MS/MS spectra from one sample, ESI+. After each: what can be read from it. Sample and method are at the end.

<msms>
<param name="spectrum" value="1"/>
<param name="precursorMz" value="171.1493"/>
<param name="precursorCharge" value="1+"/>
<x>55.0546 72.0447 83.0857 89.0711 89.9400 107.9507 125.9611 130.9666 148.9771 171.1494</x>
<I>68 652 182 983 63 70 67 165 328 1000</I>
<label>"C4H7+" "C3H6NO+ loss of C6H13N" "C6H11+ loss of C3H8N2O" "C3H9N2O+ loss of C6H10" "" "" "" "" "" "C9H19N2O+ precursor"</label>
</msms>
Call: [M+H]+ of C9H18N2O; best candidate, uncertain: 3-Cyclohexyl-1,1-dimethylurea, CN(C)C(=O)NC1CCCCC1. (p = 0.58). RT = 4.1 min.
Chance of each structure for C9H18N2O [M+H]+: 0.58 3-Cyclohexyl-1,1-dimethylurea, CN(C)C(=O)NC1CCCCC1 | 0.42 something else

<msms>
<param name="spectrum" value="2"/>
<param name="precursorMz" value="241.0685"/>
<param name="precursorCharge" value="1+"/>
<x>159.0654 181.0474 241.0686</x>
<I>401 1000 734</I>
<label>"C7H11O4+ loss of C2H3NaO2" "C7H10NaO4+ loss of C2H4O2" "C9H14NaO6+ precursor"</label>
</msms>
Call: [M+Na]+ of C9H14O6, probably triacetin, CC(=O)OCC(COC(C)=O)OC(C)=O. (p = 0.78). RT = 3.4 min.
Chance of each structure for C9H14O6 [M+Na]+: 0.78 triacetin, CC(=O)OCC(COC(C)=O)OC(C)=O | 0.22 something else

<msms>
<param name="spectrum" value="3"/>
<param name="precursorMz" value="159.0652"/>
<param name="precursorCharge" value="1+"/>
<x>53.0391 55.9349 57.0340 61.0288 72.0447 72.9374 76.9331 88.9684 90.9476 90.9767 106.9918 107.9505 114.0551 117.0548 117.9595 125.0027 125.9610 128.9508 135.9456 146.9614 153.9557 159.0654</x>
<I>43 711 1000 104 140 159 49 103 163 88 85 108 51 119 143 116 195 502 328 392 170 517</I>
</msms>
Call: Best ion formula, uncertain: C7H11O4+. RT = 4.1 min

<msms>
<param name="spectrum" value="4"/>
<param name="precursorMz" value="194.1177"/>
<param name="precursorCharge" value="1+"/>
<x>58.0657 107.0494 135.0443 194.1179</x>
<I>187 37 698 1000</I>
<label>"C3H8N+" "C7H7O+ loss of C4H9NO" "C8H7O2+ loss of C3H9N" "C11H16NO2+ precursor"</label>
</msms>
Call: [M]+ of C11H16NO2; best candidate, uncertain: (4-carboxyphenyl)methyl-trimethylazanium, C[N+](C)(C)Cc1ccc(C(=O)O)cc1. (p = 0.58). RT = 3.6 min.
Chance of each structure for C11H16NO2 [M]+: 0.58 (4-carboxyphenyl)methyl-trimethylazanium, C[N+](C)(C)Cc1ccc(C(=O)O)cc1 | 0.06 (3-carboxyphenyl)methyl-trimethylazanium, C[N+](C)(C)Cc1cccc(C(=O)O)c1 | 0.36 something else

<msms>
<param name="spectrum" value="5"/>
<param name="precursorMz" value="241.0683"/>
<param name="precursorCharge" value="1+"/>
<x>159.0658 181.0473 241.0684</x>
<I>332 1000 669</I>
<label>"C7H11O4+ loss of C2H3NaO2" "C7H10NaO4+ loss of C2H4O2" "C9H14NaO6+ precursor"</label>
</msms>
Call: [M+Na]+ of C9H14O6, probably triacetin, CC(=O)OCC(COC(C)=O)OC(C)=O. (p = 0.78). RT = 4.4 min.
Chance of each structure for C9H14O6 [M+Na]+: 0.78 triacetin, CC(=O)OCC(COC(C)=O)OC(C)=O | 0.22 something else

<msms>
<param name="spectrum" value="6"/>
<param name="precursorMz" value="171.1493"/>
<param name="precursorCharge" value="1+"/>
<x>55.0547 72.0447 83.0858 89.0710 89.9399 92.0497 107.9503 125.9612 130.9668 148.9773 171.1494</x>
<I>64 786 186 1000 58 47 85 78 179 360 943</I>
<label>"C4H7+" "C3H6NO+ loss of C6H13N" "C6H11+ loss of C3H8N2O" "C3H9N2O+ loss of C6H10" "" "C6H6N+ loss of C3H13NO" "" "" "" "" "C9H19N2O+ precursor"</label>
</msms>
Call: Ion C9H19N2O+, likely [M+H]+ of C9H18N2O; structure open. (p = 0.88). RT = 3.1 min.
Chance of each structure for C9H18N2O [M+H]+: 0.28 3-Cyclohexyl-1,1-dimethylurea, CN(C)C(=O)NC1CCCCC1 | 0.72 something else

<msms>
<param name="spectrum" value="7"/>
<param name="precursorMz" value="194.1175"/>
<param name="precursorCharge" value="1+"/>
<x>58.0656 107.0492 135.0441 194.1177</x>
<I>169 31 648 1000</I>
<label>"C3H8N+" "C7H7O+ loss of C4H9NO" "C8H7O2+ loss of C3H9N" "C11H16NO2+ precursor"</label>
</msms>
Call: [M]+ of C11H16NO2; best candidate, uncertain: (4-carboxyphenyl)methyl-trimethylazanium, C[N+](C)(C)Cc1ccc(C(=O)O)cc1. (p = 0.58). RT = 4.1 min.
Chance of each structure for C11H16NO2 [M]+: 0.58 (4-carboxyphenyl)methyl-trimethylazanium, C[N+](C)(C)Cc1ccc(C(=O)O)cc1 | 0.06 (3-carboxyphenyl)methyl-trimethylazanium, C[N+](C)(C)Cc1cccc(C(=O)O)c1 | 0.36 something else

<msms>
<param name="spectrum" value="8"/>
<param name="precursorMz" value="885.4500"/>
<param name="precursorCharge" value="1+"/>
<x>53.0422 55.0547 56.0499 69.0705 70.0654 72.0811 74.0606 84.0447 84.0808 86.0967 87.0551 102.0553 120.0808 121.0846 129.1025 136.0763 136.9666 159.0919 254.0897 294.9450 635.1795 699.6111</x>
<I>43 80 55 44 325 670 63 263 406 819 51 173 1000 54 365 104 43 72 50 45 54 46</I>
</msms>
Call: Fragments with one fitting formula: 159.0919 C10H11N2+, 136.0763 C8H10NO+, 129.1025 C6H13N2O+, 120.0808 C8H10N+, 102.0553 C4H8NO2+, 87.0551 C3H7N2O+, 86.0967 C5H12N+, 84.0808 C5H10N+, 84.0447 C4H6NO+, 74.0606 C3H8NO+, 72.0811 C4H10N+, 70.0654 C4H8N+, 56.0499 C3H6N+, 55.0547 C4H7+. Often a marker: 120.0808 (phenylalanine immonium), 86.0967 (leucine or isoleucine immonium), 84.0808 (lysine or pipecolate immonium); isomers are possible. RT = 4.4 min

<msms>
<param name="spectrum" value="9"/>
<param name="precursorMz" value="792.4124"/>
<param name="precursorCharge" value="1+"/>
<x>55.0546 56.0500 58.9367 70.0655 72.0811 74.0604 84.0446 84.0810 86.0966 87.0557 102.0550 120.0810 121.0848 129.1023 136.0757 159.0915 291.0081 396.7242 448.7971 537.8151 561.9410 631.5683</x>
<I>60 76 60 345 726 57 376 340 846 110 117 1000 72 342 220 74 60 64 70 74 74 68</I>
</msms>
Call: Fragments with one fitting formula: 159.0915 C10H11N2+, 129.1023 C6H13N2O+, 120.0810 C8H10N+, 102.0550 C4H8NO2+, 87.0557 C3H7N2O+, 86.0966 C5H12N+, 84.0810 C5H10N+, 84.0446 C4H6NO+, 74.0604 C3H8NO+, 72.0811 C4H10N+, 70.0655 C4H8N+, 56.0500 C3H6N+, 55.0546 C4H7+. Often a marker: 120.0810 (phenylalanine immonium), 86.0966 (leucine or isoleucine immonium), 84.0810 (lysine or pipecolate immonium); isomers are possible. RT = 4.4 min

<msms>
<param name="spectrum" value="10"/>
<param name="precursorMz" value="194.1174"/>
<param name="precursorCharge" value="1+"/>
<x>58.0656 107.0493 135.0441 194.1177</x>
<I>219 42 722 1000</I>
<label>"C3H8N+" "C7H7O+ loss of C4H9NO" "C8H7O2+ loss of C3H9N" "C11H16NO2+ precursor"</label>
</msms>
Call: [M]+ of C11H16NO2; best candidate, uncertain: (4-carboxyphenyl)methyl-trimethylazanium, C[N+](C)(C)Cc1ccc(C(=O)O)cc1. (p = 0.58). RT = 4.6 min.
Chance of each structure for C11H16NO2 [M]+: 0.58 (4-carboxyphenyl)methyl-trimethylazanium, C[N+](C)(C)Cc1ccc(C(=O)O)cc1 | 0.06 (3-carboxyphenyl)methyl-trimethylazanium, C[N+](C)(C)Cc1cccc(C(=O)O)c1 | 0.36 something else

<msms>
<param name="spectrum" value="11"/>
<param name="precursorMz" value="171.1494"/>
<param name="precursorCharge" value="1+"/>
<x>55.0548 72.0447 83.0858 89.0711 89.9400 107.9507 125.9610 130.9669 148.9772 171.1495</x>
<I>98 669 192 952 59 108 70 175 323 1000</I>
<label>"C4H7+" "C3H6NO+ loss of C6H13N" "C6H11+ loss of C3H8N2O" "C3H9N2O+ loss of C6H10" "" "" "" "" "" "C9H19N2O+ precursor"</label>
</msms>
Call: Ion C9H19N2O+, likely [M+H]+ of C9H18N2O; structure open. (p = 0.88). RT = 3.6 min.
Chance of each structure for C9H18N2O [M+H]+: 0.28 3-Cyclohexyl-1,1-dimethylurea, CN(C)C(=O)NC1CCCCC1 | 0.72 something else

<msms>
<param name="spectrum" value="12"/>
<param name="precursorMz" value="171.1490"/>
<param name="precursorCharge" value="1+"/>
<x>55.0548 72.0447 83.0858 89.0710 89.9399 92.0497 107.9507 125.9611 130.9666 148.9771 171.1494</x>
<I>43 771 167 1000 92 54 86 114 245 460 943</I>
<label>"C4H7+" "C3H6NO+ loss of C6H13N" "C6H11+ loss of C3H8N2O" "C3H9N2O+ loss of C6H10" "" "C6H6N+ loss of C3H13NO" "" "" "" "" "C9H19N2O+ precursor"</label>
</msms>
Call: Tentatively 3-Cyclohexyl-1,1-dimethylurea, CN(C)C(=O)NC1CCCCC1 or a related isomer (C9H18N2O, [M+H]+). (p = 0.65). RT = 4.6 min.
Chance of each structure for C9H18N2O [M+H]+: 0.35 3-Cyclohexyl-1,1-dimethylurea, CN(C)C(=O)NC1CCCCC1 | 0.65 something else

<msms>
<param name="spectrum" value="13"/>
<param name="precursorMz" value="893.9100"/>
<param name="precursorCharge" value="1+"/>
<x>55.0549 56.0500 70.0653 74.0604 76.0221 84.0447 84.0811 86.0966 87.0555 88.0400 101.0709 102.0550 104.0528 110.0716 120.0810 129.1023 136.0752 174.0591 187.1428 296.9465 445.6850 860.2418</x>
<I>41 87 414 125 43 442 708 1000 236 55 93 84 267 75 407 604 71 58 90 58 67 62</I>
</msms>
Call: Fragments with one fitting formula: 129.1023 C6H13N2O+, 120.0810 C8H10N+, 102.0550 C4H8NO2+, 101.0709 C4H9N2O+, 88.0400 C3H6NO2+, 87.0555 C3H7N2O+, 86.0966 C5H12N+, 84.0811 C5H10N+, 84.0447 C4H6NO+, 74.0604 C3H8NO+, 70.0653 C4H8N+, 56.0500 C3H6N+. Often a marker: 120.0810 (phenylalanine immonium), 86.0966 (leucine or isoleucine immonium), 84.0811 (lysine or pipecolate immonium); isomers are possible. RT = 4.4 min

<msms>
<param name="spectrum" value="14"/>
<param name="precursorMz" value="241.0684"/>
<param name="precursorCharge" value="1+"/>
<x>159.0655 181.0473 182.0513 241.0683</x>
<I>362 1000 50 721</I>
<label>"C7H11O4+ loss of C2H3NaO2" "C7H10NaO4+ loss of C2H4O2" "" "C9H14NaO6+ precursor"</label>
</msms>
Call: [M+Na]+ of C9H14O6; best candidate, uncertain: triacetin, CC(=O)OCC(COC(C)=O)OC(C)=O. (p = 0.69). RT = 3.9 min.
Chance of each structure for C9H14O6 [M+Na]+: 0.69 triacetin, CC(=O)OCC(COC(C)=O)OC(C)=O | 0.31 something else

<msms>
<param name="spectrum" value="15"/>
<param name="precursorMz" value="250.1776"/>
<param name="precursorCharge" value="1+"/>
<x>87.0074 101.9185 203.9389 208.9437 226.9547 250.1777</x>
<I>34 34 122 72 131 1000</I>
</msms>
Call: Likely inorganic or metal-containing ion. A better scan would help confirm this. (p = 0.78). RT = 4.5 min

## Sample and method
Instrument: Q Exactive
Run details: method: reverse phase C18, positive ESI, Q Exactive; run type: blank
Title: ABX 3D Mouse Plates 1-16
